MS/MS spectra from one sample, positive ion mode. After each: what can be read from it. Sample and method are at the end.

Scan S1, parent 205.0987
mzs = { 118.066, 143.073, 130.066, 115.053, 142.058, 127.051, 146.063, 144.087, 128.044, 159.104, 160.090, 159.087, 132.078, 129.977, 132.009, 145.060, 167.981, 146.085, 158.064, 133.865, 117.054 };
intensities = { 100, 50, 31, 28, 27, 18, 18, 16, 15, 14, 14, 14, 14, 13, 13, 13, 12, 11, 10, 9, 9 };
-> Ion C11H13N2O2+, likely [M+H]+ of C11H12N2O2; structure open. RT = 1.5 min.
Structure candidates for C11H12N2O2 [M+H]+, most likely first: Tryptophan, NC(Cc1c[nH]c2ccccc12)C(=O)O, p=0.43; 2-hydroxy-3-(1H-indol-3-yl)propanamide, NC(=O)C(O)Cc1c[nH]c2ccccc12, p=0.06; 3-hydroxymethylantipyrine, Cn1c(CO)cc(=O)n1-c1ccccc1, p=0.03; something else, p=0.48
Peaks: 115.053 C9H7+ (C2H6N2O2 lost); 118.066 C8H8N+ (C3H5NO2 lost); 127.051 C5H7N2O2+ (C6H6 lost); 130.066 C9H8N+ (C2H5NO2 lost)

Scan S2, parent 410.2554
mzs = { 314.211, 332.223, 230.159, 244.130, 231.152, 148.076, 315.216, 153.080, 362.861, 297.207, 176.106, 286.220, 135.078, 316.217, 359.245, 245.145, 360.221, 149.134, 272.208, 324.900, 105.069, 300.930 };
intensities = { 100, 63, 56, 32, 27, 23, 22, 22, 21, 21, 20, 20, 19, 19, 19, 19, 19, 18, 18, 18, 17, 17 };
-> Ion formula probably C22H36NO6+. RT = 5.1 min

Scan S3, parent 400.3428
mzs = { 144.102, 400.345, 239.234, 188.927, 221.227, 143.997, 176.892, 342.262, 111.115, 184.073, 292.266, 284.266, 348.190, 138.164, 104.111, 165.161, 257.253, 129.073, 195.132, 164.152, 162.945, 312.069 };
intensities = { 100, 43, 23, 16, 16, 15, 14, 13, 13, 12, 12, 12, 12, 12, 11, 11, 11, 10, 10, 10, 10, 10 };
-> The ion is C23H46NO4+. RT = 6.5 min

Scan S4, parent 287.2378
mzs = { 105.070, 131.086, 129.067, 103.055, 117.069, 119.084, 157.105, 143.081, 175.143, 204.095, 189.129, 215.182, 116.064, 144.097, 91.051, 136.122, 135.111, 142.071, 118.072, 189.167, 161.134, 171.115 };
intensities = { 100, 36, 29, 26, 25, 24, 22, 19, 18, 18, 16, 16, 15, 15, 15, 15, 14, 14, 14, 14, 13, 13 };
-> The ion is C20H31O+. Some main peaks are unassigned, so the spectrum may be mixed. RT = 7.9 min

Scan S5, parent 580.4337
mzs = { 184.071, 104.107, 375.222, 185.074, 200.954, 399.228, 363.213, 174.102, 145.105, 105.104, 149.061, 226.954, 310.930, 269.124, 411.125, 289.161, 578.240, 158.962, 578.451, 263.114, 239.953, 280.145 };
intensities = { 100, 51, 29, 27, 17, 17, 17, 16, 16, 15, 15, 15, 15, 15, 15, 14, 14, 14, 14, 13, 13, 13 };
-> Ion formula probably C30H63NO7P+. RT = 8.2 min

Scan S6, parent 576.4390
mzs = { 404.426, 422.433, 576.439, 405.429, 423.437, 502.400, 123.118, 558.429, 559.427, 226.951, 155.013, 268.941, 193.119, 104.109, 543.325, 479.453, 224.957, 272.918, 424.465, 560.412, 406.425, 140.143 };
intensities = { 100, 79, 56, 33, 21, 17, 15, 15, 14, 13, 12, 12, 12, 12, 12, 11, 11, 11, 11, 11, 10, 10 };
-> A weak lead: LPE O-26:2, C31H62NO6P, [M+H]+. RT = 9.1 min.
Peaks: 104.109 C5H14NO+; 123.118 C9H15+; 140.143 C9H18N+; 404.426 C28H54N+; 422.433 C28H56NO+; 502.400 C28H57NO4P+ (C3H6O2 lost); 558.429 C31H61NO5P+ (H2O lost); 560.412 C30H59NO6P+ (CH4 lost); 576.439 C31H63NO6P+ precursor

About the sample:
Study organism: Scleractinia
Mass spectrometer: maXis
Preparation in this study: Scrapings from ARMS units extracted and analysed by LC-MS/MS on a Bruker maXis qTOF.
Method: maXis qTOF LC-MS
Setting: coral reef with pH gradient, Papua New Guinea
Material: ARMS unit scrapings
Title: Papua New Guinea pH gradient ARMS
Tags: marine, coral, ARMS
Accession: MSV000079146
